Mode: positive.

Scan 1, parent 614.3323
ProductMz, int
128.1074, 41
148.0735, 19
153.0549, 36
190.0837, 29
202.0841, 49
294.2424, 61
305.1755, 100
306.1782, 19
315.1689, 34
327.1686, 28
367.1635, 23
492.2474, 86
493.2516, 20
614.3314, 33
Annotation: Small ions: 153.0549 C8H9O3+, 128.1074 C7H14NO+. Observed at 175 s.

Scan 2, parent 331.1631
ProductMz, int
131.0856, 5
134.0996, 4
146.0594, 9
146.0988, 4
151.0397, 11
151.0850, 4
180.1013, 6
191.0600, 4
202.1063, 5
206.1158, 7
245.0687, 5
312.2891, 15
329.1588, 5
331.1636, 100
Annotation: Tentative composition C16H24N2NaO4+. Observed at 165 s.

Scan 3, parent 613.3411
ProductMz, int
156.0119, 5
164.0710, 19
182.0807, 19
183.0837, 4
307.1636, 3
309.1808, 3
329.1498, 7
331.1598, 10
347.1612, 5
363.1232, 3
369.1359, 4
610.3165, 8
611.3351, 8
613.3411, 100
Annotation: Ion formula C26H54NaO14+; adduct and structure open. This ion alone may not settle the call. Observed at 160 s.

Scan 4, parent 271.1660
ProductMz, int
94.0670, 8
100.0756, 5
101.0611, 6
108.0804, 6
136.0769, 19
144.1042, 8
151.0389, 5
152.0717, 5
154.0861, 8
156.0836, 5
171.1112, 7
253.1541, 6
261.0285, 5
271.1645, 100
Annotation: Tentative composition C13H23N2O4+. A better scan would help confirm this. Observed at 137 s.

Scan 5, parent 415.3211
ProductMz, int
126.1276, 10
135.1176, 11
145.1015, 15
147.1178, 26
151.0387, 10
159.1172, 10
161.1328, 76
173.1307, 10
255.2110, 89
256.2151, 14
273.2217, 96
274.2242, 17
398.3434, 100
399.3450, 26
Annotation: C27H43O3+; most likely C27H42O3 as [M+H]+. No structure assigned. Estimated probability 0.87. Observed at 207 s.
Structure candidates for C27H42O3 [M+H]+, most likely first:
- CC1COC23OC4CC5C6CCC7CC(O)CCC7(C)C6CCC5(C)C4C2(C)C3C1, p=0.07
- CC1C=CC2(OC1)OC1CC3C4CCC5CC(O)CCC5(C)C4CCC3(C)C1C2C (in silico), p=0.05
- other, p=0.88
Peaks:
- 273.2217: C19H29O+ (C8H14O2 lost)
- 255.2110: C19H27+ (C8H16O3 lost)
- 161.1328: C12H17+
- 159.1172: C12H15+
- 151.0387: C8H7O3+
- 147.1178: C11H15+
- 145.1015: C11H13+
- 135.1176: C10H15+

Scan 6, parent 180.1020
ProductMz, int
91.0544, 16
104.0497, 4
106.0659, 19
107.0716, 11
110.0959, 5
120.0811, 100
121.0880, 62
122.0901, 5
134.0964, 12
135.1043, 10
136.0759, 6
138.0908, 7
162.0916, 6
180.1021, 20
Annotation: C10H14NO2+; most likely C10H13NO2 as [M+H]+. No structure assigned. Likely class: Pyridines and derivatives. Estimated probability 0.79. Observed at 163 s.
Peaks:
- 180.1021: C10H14NO2+ precursor
- 162.0916: C10H12NO+ (H2O lost)
- 138.0908: C8H12NO+ (C2H2O lost)
- 136.0759: C8H10NO+ (C2H4O lost)
- 134.0964: C9H12N+ (CH2O2 lost)
- 121.0880: C8H11N+•
- 120.0811: C8H10N+ (C2H4O2 lost)
- 110.0959: C7H12N+ (C3H2O2 lost)
- 106.0659: C7H8N+ (C3H6O2 lost)
- 91.0544: C7H7+ (C3H7NO2 lost)

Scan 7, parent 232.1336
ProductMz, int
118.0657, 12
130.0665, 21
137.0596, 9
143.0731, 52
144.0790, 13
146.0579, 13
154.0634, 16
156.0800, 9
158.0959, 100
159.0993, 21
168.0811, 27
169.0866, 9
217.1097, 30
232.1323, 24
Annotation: C14H18NO2+; most likely C14H17NO2 as [M+H]+. No structure assigned. Estimated probability 0.75. Observed at 144 s.
Peaks:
- 232.1323: C14H18NO2+ precursor
- 217.1097: C13H15NO2+•
- 168.0811: C12H10N+ (C2H8O2 lost)
- 158.0959: C11H12N+ (C3H6O2 lost)
- 156.0800: C11H10N+ (C3H8O2 lost)
- 143.0731: C10H9N+•
- 137.0596: C8H9O2+ (C6H9N lost)
- 118.0657: C8H8N+ (C6H10O2 lost)

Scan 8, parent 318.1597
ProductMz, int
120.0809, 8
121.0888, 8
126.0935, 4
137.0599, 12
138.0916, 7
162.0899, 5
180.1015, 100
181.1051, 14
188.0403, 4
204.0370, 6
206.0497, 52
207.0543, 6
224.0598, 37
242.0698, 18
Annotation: Small ions: 138.0916 C8H12NO+, 137.0599 C8H9O2+, 120.0809 C8H10N+. Observed at 225 s.

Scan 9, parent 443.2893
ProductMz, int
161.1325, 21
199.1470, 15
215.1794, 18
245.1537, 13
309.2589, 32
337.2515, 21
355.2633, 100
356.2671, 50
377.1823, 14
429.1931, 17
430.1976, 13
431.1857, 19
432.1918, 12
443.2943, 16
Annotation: Tentative composition C24H40N2NaO4+. A better scan would help confirm this. Estimated probability 0.65. Observed at 240 s.
Peaks:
- 355.2633: C24H35O2+ (H5N2NaO2 lost)
- 337.2515: C22H34NaO+ (C2H6N2O3 lost)
- 309.2589: C23H33+ (CH7N2NaO4 lost)
- 245.1537: C16H21O2+ (C8H19N2NaO2 lost)
- 215.1794: C16H23+
- 161.1325: C12H17+

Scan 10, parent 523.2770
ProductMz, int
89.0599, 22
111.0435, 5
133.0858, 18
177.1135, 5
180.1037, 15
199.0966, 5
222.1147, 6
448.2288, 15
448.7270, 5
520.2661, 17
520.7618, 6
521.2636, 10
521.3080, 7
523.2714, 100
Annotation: Small ions: 133.0858 C6H13O3+, 89.0599 C4H9O2+. Observed at 163 s.

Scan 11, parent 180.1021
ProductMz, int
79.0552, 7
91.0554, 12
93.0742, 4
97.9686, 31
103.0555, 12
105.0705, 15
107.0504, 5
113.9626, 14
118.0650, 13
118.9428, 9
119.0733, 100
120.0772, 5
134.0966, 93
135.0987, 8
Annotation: C10H14NO2+; most likely C10H13NO2 as [M+H]+. No structure assigned. A better scan would help confirm this. Estimated probability 0.83. Observed at 41 s.
Peaks:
- 134.0966: C9H12N+ (CH2O2 lost)
- 119.0733: C8H9N+•
- 118.0650: C8H8N+ (C2H6O2 lost)
- 105.0705: C8H9+ (C2H5NO2 lost)
- 79.0552: C6H7+ (C4H7NO2 lost)

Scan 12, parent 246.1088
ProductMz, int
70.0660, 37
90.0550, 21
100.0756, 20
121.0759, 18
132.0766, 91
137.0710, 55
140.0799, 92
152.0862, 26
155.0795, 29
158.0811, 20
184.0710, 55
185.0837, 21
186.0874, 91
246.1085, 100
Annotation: Mass differences fit C2H4O2 to 186.0874. Small ions: 158.0811 C7H12NO3+, 137.0710 C7H9N2O+, 100.0756 C5H10NO+, 90.0550 C3H8NO2+. Observed at 16 s.

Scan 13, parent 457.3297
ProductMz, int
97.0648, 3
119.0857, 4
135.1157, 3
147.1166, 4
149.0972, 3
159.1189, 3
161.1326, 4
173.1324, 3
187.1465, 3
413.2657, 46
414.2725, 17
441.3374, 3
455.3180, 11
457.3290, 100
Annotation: Small ions: 173.1324 C13H17+, 161.1326 C12H17+, 147.1166 C11H15+, 119.0857 C9H11+, 97.0648 C6H9O+. Observed at 244 s.

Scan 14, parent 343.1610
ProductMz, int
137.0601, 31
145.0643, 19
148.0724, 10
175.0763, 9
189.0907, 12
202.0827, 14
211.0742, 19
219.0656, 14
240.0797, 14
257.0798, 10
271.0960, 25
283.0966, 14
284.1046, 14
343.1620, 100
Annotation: Candidate ion formulas, none certain: C14H23N4O6+ (53% of fragment height). If right, neutral C14H22N4O6, [M+H]+. Under C14H23N4O6+: main product ions: 219.0656 C12H11O4+, 202.0827 C7H12N3O4+, 189.0907 C12H13O2+, 175.0763 C11H11O2+, 148.0724 C4H10N3O3+, 145.0643 C10H9O+, 137.0601 C8H9O2+. Observed at 173 s.

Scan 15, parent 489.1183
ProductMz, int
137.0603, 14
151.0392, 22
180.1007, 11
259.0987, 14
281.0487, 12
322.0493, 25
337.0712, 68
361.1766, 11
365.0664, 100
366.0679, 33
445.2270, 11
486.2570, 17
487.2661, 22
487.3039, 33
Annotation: Small ions: 137.0603 C8H9O2+. Observed at 196 s.

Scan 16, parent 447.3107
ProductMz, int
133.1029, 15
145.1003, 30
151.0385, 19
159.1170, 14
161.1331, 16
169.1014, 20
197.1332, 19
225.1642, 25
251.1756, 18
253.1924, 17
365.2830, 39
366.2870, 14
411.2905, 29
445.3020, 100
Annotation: Ion formula C27H43O5+; adduct and structure open. Observed at 214 s.

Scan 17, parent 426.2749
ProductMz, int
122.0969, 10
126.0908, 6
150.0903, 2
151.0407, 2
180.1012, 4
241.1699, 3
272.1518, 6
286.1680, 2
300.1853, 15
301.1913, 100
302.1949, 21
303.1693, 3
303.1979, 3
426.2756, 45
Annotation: Tentative composition C25H36N3O3+. Estimated probability 0.69. Observed at 183 s.
Peaks:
- 426.2756: C25H36N3O3+ precursor
- 301.1913: C18H25N2O2+ (C7H11NO lost)
- 180.1012: C10H14NO2+
- 126.0908: C7H12NO+
- 122.0969: C8H12N+

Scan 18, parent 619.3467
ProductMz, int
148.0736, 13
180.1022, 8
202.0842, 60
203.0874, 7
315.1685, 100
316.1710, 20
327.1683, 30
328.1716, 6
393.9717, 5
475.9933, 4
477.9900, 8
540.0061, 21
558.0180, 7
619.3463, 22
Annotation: [M+Na]+ of C33H48N4O6, probably Stercobilinogen, CCC1C(=O)NC(Cc2[nH]c(Cc3[nH]c(CC4NC(=O)C(C)C4CC)c(C)c3CCC(=O)O)c(CCC(=O)O)c2C)C1C. Estimated probability 0.71. Observed at 224 s.
Structure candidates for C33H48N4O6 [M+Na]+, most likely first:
- Stercobilinogen, CCC1C(=O)NC(Cc2[nH]c(Cc3[nH]c(CC4NC(=O)C(C)C4CC)c(C)c3CCC(=O)O)c(CCC(=O)O)c2C)C1C, p=0.71
- other, p=0.29
Peaks:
- 619.3463: C33H48N4NaO6+ precursor
- 327.1683: C17H24N2NaO3+
- 315.1685: C16H24N2NaO3+
- 202.0842: C10H13NNaO2+
- 180.1022: C10H14NO2+
- 148.0736: C7H11NNaO+

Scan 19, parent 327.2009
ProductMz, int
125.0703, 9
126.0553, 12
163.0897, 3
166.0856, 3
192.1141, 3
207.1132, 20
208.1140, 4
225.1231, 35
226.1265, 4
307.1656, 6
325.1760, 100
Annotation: Tentative composition C14H31O8+. A better scan would help confirm this. Much of the strong signal is not assigned to this ion. Observed at 145 s.

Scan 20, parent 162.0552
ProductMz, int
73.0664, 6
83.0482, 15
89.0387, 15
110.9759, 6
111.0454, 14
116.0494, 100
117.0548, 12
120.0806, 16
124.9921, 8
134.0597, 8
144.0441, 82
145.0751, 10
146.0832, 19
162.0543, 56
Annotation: Tentative composition C9H8NO2+. This ion alone may not settle the call. Estimated probability 0.75. Observed at 149 s.
Peaks:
- 162.0543: C9H8NO2+ precursor
- 144.0441: C9H6NO+ (H2O lost)
- 134.0597: C8H8NO+ (CO lost)
- 116.0494: C8H6N+ (CH2O2 lost)
- 89.0387: C7H5+ (C2H3NO2 lost)

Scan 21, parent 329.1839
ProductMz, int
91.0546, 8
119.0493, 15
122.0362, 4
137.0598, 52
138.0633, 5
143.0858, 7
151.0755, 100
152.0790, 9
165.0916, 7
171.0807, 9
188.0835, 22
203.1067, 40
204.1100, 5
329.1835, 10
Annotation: Small ions: 165.0916 C10H13O2+, 143.0858 C11H11+, 137.0598 C8H9O2+, 91.0546 C7H7+. Observed at 184 s.

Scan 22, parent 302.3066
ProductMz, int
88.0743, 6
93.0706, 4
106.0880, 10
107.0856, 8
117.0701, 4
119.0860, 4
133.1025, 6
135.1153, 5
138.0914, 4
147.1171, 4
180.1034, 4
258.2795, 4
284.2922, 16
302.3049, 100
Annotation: Ion formula C18H40NO2+; adduct and structure open. A better scan would help confirm this. Observed at 259 s.

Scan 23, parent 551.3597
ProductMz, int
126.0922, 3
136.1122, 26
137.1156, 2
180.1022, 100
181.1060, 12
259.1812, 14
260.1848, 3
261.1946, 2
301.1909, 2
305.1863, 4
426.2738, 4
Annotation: Small ions: 136.1122 C9H14N+. Candidate ion formulas, none certain: C32H47N4O4+ (73% of fragment height). Observed at 262 s.

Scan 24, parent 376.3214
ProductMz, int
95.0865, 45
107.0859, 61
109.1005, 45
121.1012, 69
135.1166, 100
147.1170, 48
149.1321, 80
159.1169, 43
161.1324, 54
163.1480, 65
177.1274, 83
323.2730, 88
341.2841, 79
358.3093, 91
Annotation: Tentatively CC(CCC(N)=O)C1CCC2C3CCC4CC(O)CCC4(C)C3CCC12C or a related isomer (C24H41NO2, [M+H]+). Likely class: Steroids and steroid derivatives. Estimated probability 0.52. Observed at 279 s.
Structure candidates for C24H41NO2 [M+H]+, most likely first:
- CC(CCC(N)=O)C1CCC2C3CCC4CC(O)CCC4(C)C3CCC12C, p=0.36
- CC(CCC(N)=O)C1CCC2C3C(O)CC4CCCCC4(C)C3CCC12C, p=0.13
- other, p=0.51
Peaks:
- 341.2841: C24H37O+ (H2O + NH3 lost)
- 323.2730: C24H35+ (2 H2O + NH3 lost)
- 177.1274: C12H17O+ (C12H25NO lost)
- 163.1480: C12H19+
- 161.1324: C12H17+
- 159.1169: C12H15+
- 149.1321: C11H17+
- 147.1170: C11H15+
- 135.1166: C10H15+
- 121.1012: C9H13+
- 109.1005: C8H13+
- 107.0859: C8H11+
- 95.0865: C7H11+

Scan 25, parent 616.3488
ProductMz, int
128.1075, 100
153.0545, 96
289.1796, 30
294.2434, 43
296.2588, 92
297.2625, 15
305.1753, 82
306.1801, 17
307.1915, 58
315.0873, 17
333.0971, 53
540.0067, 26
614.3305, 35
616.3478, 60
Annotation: Small ions: 153.0545 C8H9O3+, 128.1075 C7H14NO+. Observed at 173 s.

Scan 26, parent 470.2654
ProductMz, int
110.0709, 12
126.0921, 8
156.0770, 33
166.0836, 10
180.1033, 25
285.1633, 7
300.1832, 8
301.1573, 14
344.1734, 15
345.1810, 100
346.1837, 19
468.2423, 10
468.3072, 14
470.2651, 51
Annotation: Tentative composition C26H36N3O5+. Possibly formed in the source. Estimated probability 0.78. Observed at 171 s.
Peaks:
- 470.2651: C26H36N3O5+ precursor
- 345.1810: C19H25N2O4+ (C7H11NO lost)
- 344.1734: C19H24N2O4+•
- 156.0770: C6H10N3O2+
- 126.0921: C7H12NO+
- 110.0709: C5H8N3+

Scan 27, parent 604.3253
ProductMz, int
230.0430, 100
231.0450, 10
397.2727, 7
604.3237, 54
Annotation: Candidate ion formulas, none certain: C29H51NO10P+ (100% of fragment height); C34H47NNaO7+ (94% of fragment height). If right, neutral C29H50NO10P, [M+H]+. Under C29H51NO10P+: fragment formulas: 397.2727 C19H42O6P+, 230.0430 C5H13NO7P+. Observed at 288 s.

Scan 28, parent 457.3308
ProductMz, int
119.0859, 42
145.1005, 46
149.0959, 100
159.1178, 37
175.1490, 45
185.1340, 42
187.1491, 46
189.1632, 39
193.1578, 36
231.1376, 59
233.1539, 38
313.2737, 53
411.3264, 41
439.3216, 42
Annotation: C29H45O4+; most likely C29H44O4 as [M+H]+. No structure assigned. Estimated probability 0.83. Observed at 281 s.
Structure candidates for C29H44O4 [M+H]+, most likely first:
- 30-Norhederagenin, C=C1CCC2(C(=O)O)CCC3(C)C(=CCC4C5(C)CCC(O)C(C)(CO)C5CCC43C)C2C1, p=0.11
- CC(C)=CCCC1=C2C(CC3(C)C2CC(O)C2C4(C)CCC(O)C(C)C4CCC23C)OC1=O, p=0.04
- other, p=0.85
Peaks:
- 439.3216: C29H43O3+ (H2O lost)
- 411.3264: C28H43O2+ (CH2O2 lost)
- 313.2737: C19H37O3+ (C10H8O lost)
- 233.1539: C15H21O2+
- 231.1376: C15H19O2+
- 189.1632: C14H21+
- 187.1491: C14H19+
- 175.1490: C13H19+
- 159.1178: C12H15+
- 149.0959: C10H13O+
- 145.1005: C11H13+
- 119.0859: C9H11+

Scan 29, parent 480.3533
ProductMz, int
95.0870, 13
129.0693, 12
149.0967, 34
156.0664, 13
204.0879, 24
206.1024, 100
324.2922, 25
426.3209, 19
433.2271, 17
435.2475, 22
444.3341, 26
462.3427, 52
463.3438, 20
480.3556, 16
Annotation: C24H50NO8+; most likely C24H49NO8 as [M+H]+. No structure assigned. Estimated probability 0.89. Observed at 246 s.
Peaks:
- 480.3556: C24H50NO8+ precursor
- 462.3427: C24H48NO7+ (H2O lost)
- 426.3209: C24H44NO5+ (3 H2O lost)
- 206.1024: C8H16NO5+
- 156.0664: C7H10NO3+
- 149.0967: C10H13O+
- 129.0693: C10H9+
